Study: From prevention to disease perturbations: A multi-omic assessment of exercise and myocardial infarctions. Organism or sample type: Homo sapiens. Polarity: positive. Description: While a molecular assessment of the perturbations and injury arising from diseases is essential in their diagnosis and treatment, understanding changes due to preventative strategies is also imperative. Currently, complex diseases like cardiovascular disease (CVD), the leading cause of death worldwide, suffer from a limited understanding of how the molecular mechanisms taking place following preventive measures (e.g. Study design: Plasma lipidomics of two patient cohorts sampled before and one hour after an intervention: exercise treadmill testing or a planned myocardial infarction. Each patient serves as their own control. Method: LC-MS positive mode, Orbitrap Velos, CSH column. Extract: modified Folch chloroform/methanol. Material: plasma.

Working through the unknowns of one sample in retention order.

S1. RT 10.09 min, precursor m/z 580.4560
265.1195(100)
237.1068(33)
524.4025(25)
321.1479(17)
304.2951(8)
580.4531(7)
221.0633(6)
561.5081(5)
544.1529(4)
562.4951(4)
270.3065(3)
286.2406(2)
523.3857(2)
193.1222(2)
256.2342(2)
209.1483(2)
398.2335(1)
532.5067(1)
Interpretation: Tentative composition C34H62NO6+. A better scan would help confirm this. Some main peaks are unassigned, so the spectrum may be mixed.

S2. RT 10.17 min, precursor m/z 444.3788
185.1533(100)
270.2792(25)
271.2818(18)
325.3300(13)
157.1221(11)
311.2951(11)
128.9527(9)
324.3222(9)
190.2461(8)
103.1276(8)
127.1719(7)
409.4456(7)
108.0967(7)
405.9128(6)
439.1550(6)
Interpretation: Formula candidates: C24H50N3O4+ 0.22. By mass alone: 157.1221 C9H17O2+.

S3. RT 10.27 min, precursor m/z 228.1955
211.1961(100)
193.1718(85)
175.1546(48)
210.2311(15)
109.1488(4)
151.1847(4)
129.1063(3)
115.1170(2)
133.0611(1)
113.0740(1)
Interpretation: Tentative composition C13H26NO2+. A better scan would help confirm this. Some main peaks are unassigned, so the spectrum may be mixed.
